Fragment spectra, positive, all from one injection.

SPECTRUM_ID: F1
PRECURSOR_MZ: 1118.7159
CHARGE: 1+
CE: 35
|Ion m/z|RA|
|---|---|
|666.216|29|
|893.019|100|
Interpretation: Ion formula probably C60H96N9O11+. This ion alone may not settle the call. Some main peaks are unassigned, so the spectrum may be mixed. Retention 468 s.

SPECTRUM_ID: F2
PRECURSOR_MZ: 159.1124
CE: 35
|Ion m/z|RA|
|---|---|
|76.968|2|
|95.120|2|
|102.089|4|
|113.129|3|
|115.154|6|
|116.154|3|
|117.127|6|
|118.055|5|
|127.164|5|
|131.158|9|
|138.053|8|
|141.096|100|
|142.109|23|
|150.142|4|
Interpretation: The ion is C7H15N2O2+. This scan alone may not settle the call. Some main peaks are unassigned, so the spectrum may be mixed. Retention 435 s.

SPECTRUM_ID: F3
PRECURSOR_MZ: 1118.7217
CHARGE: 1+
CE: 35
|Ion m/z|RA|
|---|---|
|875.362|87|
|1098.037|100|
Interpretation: Ion formula probably C60H96N9O11+. This ion alone may not settle the call. Some main peaks are unassigned, so the spectrum may be mixed. Retention 461 s.

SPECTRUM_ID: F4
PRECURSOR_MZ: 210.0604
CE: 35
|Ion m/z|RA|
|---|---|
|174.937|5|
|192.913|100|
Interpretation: Reads as inorganic or metal-containing ion. This scan alone may not settle the call. Retention 477 s.

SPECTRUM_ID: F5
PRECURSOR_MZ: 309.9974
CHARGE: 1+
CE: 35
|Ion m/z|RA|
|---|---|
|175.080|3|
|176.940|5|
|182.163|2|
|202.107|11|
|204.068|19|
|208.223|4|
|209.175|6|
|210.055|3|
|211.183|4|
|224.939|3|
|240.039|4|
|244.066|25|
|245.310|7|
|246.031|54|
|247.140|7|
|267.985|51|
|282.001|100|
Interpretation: Reads as inorganic or metal-containing ion. This scan alone may not settle the call. Retention 302 s.

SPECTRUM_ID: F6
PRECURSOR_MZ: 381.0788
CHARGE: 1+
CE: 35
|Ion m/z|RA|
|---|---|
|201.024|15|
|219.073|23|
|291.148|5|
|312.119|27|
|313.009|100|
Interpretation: Reads as inorganic or metal-containing ion. This scan alone may not settle the call. Retention 392 s.

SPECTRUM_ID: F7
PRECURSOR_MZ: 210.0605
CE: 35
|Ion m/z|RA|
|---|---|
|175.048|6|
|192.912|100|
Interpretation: Reads as inorganic or metal-containing ion. This scan alone may not settle the call. Retention 475 s.

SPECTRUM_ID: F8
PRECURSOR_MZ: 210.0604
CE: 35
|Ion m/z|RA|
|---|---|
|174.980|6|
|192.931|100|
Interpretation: Reads as inorganic or metal-containing ion. This scan alone may not settle the call. Retention 472 s.

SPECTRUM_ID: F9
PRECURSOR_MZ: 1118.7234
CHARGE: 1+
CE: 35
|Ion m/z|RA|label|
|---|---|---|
|485.231|82||
|668.288|36|C33H42N5O10+|
|1075.641|100||
Interpretation: Ion formula probably C60H96N9O11+. This ion alone may not settle the call. Retention 449 s.

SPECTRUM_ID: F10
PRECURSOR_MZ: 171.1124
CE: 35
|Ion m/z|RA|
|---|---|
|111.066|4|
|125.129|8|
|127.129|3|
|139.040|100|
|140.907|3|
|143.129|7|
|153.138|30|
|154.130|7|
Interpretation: Ion formula probably C8H15N2O2+. Some main peaks are unassigned, so the spectrum may be mixed. Retention 421 s.

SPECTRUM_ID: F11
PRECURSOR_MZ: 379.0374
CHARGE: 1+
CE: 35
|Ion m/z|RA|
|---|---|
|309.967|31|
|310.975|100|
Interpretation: Reads as inorganic or metal-containing ion. This scan alone may not settle the call. Retention 431 s.

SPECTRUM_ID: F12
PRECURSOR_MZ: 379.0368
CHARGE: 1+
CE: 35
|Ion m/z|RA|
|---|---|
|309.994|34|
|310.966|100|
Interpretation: Reads as inorganic or metal-containing ion. This scan alone may not settle the call. Retention 425 s.

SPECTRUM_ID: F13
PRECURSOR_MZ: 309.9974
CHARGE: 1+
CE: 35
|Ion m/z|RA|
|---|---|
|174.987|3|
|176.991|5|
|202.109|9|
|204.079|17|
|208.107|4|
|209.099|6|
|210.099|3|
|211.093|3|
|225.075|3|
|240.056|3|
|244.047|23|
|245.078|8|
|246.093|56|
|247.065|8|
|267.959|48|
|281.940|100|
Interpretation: Reads as inorganic or metal-containing ion. This scan alone may not settle the call. Retention 350 s.

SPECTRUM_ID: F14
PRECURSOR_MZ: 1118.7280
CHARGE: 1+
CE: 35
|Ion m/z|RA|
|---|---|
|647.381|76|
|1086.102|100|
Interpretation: Ion formula probably C60H96N9O11+. This ion alone may not settle the call. Some main peaks are unassigned, so the spectrum may be mixed. Retention 472 s.

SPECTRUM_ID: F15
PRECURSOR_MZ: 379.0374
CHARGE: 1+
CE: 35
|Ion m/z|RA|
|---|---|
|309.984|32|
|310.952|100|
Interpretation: Reads as inorganic or metal-containing ion. This scan alone may not settle the call. Retention 438 s.

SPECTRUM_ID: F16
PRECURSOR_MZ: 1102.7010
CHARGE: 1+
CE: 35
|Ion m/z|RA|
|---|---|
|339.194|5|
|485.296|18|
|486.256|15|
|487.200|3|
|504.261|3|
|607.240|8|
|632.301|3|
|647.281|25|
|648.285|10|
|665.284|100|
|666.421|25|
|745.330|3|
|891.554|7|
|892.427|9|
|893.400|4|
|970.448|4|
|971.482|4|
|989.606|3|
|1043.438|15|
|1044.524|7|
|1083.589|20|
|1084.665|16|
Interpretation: Tentatively Aureobasidin A, CCC(C)C1NC(=O)C2CCCN2C(=O)C(Cc2ccccc2)N(C)C(=O)C(Cc2ccccc2)NC(=O)C(C(C)C)N(C)C(=O)C(C(C)CC)OC(=O)C(C(C)(C)O)N(C)C(=O)C(CC(C)C)NC(=O)C(C(C)C)N(C)C1=O or a related isomer (C60H92N8O11, [M+H]+). What was isolated is the M+1 isotope of that ion. Retention 310 s.

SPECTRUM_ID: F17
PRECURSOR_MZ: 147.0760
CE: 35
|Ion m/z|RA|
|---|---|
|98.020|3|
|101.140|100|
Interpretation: Ion formula probably C5H11N2O3+. Some main peaks are unassigned, so the spectrum may be mixed. Retention 428 s.

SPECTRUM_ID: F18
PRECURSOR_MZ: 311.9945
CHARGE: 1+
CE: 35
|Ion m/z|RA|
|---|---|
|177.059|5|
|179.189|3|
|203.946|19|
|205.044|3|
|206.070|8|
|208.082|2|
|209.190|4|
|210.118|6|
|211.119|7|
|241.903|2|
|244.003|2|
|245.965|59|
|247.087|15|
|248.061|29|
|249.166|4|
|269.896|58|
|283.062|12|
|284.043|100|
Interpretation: Reads as inorganic or metal-containing ion. This scan alone may not settle the call. Retention 367 s.

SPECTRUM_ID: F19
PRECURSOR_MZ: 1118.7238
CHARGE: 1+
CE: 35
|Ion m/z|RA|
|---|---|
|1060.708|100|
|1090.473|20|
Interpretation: Tentatively Aureobasidin A, CCC(C)C1NC(=O)C2CCCN2C(=O)C(Cc2ccccc2)N(C)C(=O)C(Cc2ccccc2)NC(=O)C(C(C)C)N(C)C(=O)C(C(C)CC)OC(=O)C(C(C)(C)O)N(C)C(=O)C(CC(C)C)NC(=O)C(C(C)C)N(C)C1=O or a related isomer (C60H92N8O11, [M+NH4]+). This ion alone may not settle the call. Retention 462 s.

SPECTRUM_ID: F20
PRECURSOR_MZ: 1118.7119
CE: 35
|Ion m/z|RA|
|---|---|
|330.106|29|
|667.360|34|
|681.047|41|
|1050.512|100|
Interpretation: Ion formula probably C60H96N9O11+. This ion alone may not settle the call. Some main peaks are unassigned, so the spectrum may be mixed. Retention 436 s.

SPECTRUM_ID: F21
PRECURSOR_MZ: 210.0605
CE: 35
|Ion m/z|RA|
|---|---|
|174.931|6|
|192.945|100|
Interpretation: Reads as inorganic or metal-containing ion. This scan alone may not settle the call. Retention 474 s.

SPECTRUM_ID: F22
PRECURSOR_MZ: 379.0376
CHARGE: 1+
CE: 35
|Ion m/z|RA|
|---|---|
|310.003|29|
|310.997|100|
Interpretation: Reads as inorganic or metal-containing ion. This scan alone may not settle the call. Retention 434 s.

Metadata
Source given for the study: Brassica oleracea var. capitata
Instrument: LTQ-FT (Thermo Fisher Scientific)
Sample: organism: Brassica oleracea var. capitata; cultivar: Teruyoshi; tissue: leaf
Title: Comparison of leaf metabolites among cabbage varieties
